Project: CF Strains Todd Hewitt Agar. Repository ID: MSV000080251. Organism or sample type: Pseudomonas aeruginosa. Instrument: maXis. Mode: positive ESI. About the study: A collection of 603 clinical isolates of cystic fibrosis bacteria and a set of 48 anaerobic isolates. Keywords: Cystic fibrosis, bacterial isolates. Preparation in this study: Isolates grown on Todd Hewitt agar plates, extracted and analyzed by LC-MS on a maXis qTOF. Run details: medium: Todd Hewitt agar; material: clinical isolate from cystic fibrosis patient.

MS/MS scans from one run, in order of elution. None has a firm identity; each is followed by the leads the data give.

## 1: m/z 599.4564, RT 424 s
156.0795:11[C11H10N+] 179.1093:11 239.1333:10 245.1250:9 259.0972:17 298.2115:12 300.2311:100[C20H30NO+] 301.2297:25 325.2121:11 390.2558:10
Annotation: Ion formula probably C40H59N2O2+. Another ion of the same compound would help confirm this. Estimated probability 0.56.

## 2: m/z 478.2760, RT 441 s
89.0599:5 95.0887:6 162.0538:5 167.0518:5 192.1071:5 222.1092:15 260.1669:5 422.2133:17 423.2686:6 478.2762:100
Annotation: Losses from the precursor: C4H8 to 422.2133. Fragments with one fitting formula: 89.0599 C4H9O2+. Often a marker: 89.0599 (polyethylene glycol unit); isomers are possible. Formula: undetermined. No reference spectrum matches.

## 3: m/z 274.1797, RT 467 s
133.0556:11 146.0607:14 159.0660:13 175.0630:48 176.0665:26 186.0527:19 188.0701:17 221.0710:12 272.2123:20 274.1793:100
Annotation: Ion C17H24NO2+, likely [M+H]+ of C17H23NO2; structure open.

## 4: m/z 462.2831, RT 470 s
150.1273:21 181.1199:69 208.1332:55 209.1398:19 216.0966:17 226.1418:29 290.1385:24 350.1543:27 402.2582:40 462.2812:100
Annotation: Losses from the precursor: C2H4O2 to 402.2582. Fragments with one fitting formula: 150.1273 C10H16N+. Formula: undetermined. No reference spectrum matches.

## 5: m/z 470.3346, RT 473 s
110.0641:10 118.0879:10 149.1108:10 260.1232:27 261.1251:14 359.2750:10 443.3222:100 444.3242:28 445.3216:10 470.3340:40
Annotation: Losses from the precursor: HCN to 443.3222. Formula: undetermined. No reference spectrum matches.

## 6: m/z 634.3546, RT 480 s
214.1589:13[C15H20N+] 242.1505:12 278.1723:31 320.1847:13 321.2412:12 402.1774:11[C19H24N5O5+] 514.3136:12 573.3564:16 574.3372:30[C28H44N7O6+ loss of C2H4O2] 634.3535:100[C30H48N7O8+ (precursor)]
Annotation: Ion formula probably C30H48N7O8+. The call may need more than this one scan. Estimated probability 0.60.

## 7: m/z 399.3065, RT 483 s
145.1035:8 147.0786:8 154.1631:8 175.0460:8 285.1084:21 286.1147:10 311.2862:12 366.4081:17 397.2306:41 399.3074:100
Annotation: Formula: undetermined. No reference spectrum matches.

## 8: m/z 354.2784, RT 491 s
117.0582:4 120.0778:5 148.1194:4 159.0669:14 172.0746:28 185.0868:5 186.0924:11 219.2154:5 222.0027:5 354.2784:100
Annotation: Ion formula C24H36NO+; adduct and structure open.

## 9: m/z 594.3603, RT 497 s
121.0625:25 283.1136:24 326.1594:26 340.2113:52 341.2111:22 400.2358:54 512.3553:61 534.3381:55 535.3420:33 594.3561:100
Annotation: Losses from the precursor: C2H4O2 to 534.3381. Formula: undetermined. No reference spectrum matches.

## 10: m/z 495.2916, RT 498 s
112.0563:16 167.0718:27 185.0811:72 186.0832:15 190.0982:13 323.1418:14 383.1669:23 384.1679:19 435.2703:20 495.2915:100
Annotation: Losses from the precursor: C2H4O2 to 435.2703. Formula: undetermined. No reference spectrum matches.

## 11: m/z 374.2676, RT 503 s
188.1056:10[C12H14NO+] 224.1360:10 232.0992:21 233.1030:40 234.1049:10 262.1429:100[C15H20NO3+] 263.1441:18 263.1996:12[C17H27O2+] 264.1293:11 374.2659:20[C23H36NO3+ (precursor)]
Annotation: Ion formula probably C23H36NO3+. Estimated probability 0.56.

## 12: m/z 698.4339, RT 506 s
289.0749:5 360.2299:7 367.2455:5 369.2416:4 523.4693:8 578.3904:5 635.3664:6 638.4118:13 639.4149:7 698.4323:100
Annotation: Losses from the precursor: C2H4O2 to 638.4118. Formula: undetermined. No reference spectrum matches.

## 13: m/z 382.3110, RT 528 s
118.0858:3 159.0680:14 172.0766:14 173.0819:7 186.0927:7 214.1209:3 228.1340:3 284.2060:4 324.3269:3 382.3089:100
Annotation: Ion formula probably C26H40NO+.

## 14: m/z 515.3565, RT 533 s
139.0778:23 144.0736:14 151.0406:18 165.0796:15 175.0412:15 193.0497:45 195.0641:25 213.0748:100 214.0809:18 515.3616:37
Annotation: Formula: undetermined. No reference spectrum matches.

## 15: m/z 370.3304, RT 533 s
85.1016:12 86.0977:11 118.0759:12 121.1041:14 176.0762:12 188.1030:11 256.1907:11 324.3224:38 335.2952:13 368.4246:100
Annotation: Ion formula probably C22H44NO3+.

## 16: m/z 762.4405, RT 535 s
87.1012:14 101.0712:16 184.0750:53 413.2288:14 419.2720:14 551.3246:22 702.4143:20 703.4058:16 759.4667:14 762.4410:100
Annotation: Losses from the precursor: C2H4O2 to 702.4143. Fragments with one fitting formula: 101.0712 C4H9N2O+. Formula: undetermined. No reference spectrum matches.

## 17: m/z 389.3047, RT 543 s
149.0226:19[C8H5O3+] 161.0947:27[C11H13O+] 179.1048:29[C11H15O2+] 203.1409:19[C14H19O+] 219.1729:96[C15H23O+] 220.1771:26 233.1938:32 235.1690:100[C15H23O2+] 236.1754:16 387.2325:19
Annotation: Ion formula probably C25H41O3+. Estimated probability 0.89.

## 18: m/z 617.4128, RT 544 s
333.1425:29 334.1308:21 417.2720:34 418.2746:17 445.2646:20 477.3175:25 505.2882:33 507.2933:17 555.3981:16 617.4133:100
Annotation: Formula: undetermined. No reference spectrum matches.

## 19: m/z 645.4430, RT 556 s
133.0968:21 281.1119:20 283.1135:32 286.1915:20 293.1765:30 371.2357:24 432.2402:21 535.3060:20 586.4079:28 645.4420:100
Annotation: Ion formula probably C42H62O3P+. Another ion of the same compound would help confirm this.

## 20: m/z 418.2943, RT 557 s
118.0650:19[C8H8N+] 160.1120:78[C11H14N+] 206.1155:22[C12H16NO2+] 207.1183:15 222.1124:29[C12H16NO3+] 250.1062:47[C13H16NO4+] 288.2320:100[C19H30NO+] 289.2336:20 316.2233:28 418.2909:27[C25H40NO4+ (precursor)]
Annotation: Ion formula probably C25H40NO4+. Estimated probability 0.59.

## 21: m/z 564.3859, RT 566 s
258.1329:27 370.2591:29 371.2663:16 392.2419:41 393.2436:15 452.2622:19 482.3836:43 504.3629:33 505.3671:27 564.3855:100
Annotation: Losses from the precursor: C2H4O2 to 504.3629. Formula: undetermined. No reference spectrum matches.

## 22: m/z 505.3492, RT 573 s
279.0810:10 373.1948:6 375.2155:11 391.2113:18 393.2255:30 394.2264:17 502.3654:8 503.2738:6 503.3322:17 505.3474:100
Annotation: Formula: undetermined. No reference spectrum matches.

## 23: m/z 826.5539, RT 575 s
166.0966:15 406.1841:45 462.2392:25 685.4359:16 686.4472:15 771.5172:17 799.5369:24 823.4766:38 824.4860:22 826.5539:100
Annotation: Losses from the precursor: HCN to 799.5369. Formula: undetermined. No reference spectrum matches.

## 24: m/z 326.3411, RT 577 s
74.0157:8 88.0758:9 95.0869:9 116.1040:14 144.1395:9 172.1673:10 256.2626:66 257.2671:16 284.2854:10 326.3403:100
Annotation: [M+H]+ of C21H43NO; probably amylamine-C16:0, CCCCCCCCCCCCCCCC(=O)NCCCCC or a near isomer.

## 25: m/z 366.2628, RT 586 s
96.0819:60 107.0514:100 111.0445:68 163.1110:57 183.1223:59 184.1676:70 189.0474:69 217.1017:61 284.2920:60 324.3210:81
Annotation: Ion formula probably C21H36NO4+. Much of the strong signal is not assigned to this ion.

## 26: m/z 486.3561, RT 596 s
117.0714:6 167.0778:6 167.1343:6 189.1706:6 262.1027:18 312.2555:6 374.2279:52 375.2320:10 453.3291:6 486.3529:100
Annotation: Formula: undetermined. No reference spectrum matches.

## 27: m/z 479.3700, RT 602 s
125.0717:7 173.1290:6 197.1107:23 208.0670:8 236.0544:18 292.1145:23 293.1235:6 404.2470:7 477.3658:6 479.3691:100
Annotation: Fragments with one fitting formula: 125.0717 C6H9N2O+. Formula: undetermined. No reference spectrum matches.

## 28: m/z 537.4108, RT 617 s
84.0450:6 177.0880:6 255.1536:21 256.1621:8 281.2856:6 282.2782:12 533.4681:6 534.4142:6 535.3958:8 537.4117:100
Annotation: Fragments with one fitting formula: 84.0450 C4H6NO+. Often a marker: 84.0450 (glutamate or glutamine fragment); isomers are possible. Formula: undetermined. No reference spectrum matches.

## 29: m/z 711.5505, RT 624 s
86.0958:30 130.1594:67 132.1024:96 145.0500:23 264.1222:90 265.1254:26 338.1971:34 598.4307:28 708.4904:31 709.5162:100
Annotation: Fragments with one fitting formula: 132.1024 C6H14NO2+, 130.1594 C8H20N+, 86.0958 C5H12N+. Often a marker: 86.0958 (leucine or isoleucine immonium); isomers are possible. Formula: undetermined. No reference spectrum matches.

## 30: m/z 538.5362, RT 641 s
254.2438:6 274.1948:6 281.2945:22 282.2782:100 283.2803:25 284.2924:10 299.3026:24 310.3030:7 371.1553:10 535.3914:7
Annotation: Ion formula probably C34H69N2O2+. What was isolated is the M+1 isotope of that ion. Estimated probability 0.66.
